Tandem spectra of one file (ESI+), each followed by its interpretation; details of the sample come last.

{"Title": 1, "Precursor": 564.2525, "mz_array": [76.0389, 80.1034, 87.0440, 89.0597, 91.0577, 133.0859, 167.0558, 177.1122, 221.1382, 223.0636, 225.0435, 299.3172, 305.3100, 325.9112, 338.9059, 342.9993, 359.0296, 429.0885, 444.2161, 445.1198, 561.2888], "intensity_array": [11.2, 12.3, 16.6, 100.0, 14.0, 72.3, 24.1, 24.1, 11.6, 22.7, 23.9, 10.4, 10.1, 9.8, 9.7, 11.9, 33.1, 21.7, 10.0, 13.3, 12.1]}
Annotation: Low-mass fragments fit 89.0597 C4H9O2+, 87.0440 C4H7O2+, 76.0389 C2H6NO2+. Commonly read as 89.0597 (polyethylene glycol unit), though other structures fit. The spectrum may be mixed. Elutes at 14.9 min. CE 35.

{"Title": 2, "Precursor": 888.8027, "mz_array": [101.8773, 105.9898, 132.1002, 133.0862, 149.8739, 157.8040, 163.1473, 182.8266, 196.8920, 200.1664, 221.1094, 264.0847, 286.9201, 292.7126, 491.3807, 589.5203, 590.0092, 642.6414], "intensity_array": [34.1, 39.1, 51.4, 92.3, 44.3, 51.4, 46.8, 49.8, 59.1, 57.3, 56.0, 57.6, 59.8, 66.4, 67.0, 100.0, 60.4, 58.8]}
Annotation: Ion formula C56H106NO6+; adduct and structure open. Some main peaks are unassigned, so the spectrum may be mixed. Elutes at 14.9 min. CE 35.

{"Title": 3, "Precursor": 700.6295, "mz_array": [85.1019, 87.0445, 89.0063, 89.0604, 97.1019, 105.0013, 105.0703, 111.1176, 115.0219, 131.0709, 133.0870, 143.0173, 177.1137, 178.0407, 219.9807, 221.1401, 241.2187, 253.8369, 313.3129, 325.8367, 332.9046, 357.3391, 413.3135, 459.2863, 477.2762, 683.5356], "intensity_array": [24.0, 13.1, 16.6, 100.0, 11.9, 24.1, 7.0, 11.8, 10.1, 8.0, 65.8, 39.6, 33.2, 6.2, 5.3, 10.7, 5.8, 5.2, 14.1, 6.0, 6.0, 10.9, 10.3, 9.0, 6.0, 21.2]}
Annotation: Low-mass fragments fit 131.0709 C6H11O3+, 105.0703 C8H9+, 89.0604 C4H9O2+, 87.0445 C4H7O2+. Commonly read as 89.0604 (polyethylene glycol unit), though other structures fit. The spectrum may be mixed. Elutes at 14.9 min. CE 35.

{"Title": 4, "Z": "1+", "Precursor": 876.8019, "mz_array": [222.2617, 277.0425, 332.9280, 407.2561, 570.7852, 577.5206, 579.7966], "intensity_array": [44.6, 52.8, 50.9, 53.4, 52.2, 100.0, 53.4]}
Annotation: Best ion formula, uncertain: C55H106NO6+. Elutes at 14.9 min. CE 35.

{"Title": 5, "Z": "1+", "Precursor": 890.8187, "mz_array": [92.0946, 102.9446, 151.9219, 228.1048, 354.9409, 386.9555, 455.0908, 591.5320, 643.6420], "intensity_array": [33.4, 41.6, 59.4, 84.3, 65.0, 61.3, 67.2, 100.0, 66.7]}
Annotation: Ion formula C56H108NO6+; adduct and structure open. Some main peaks are unassigned, so the spectrum may be mixed. Elutes at 15.0 min. CE 35.

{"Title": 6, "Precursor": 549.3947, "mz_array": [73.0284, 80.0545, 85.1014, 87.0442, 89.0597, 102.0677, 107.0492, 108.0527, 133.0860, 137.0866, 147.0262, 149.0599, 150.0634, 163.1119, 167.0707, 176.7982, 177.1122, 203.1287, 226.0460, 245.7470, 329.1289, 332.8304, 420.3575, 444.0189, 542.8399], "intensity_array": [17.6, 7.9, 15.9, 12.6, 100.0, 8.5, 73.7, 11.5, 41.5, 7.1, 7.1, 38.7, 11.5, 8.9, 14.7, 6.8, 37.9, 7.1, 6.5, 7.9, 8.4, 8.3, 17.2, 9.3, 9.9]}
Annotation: Low-mass fragments fit 167.0707 C9H11O3+, 163.1119 C11H15O+, 107.0492 C7H7O+, 89.0597 C4H9O2+, 87.0442 C4H7O2+, 85.1014 C6H13+, 73.0284 C3H5O2+. Commonly read as 89.0597 (polyethylene glycol unit), though other structures fit. Elutes at 15.0 min. CE 35.

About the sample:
Species: Homo sapiens
Mass spectrometer: Obitrap ID-X Tribrid
Study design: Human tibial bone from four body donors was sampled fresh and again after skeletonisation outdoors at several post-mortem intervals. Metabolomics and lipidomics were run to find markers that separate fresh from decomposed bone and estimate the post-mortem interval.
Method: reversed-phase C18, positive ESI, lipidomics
Decomposition stage: Fresh
Material: tibial bone
Clinical group: deceased body donor
Time: 2-10 days (fresh, pre-placement)
Dataset: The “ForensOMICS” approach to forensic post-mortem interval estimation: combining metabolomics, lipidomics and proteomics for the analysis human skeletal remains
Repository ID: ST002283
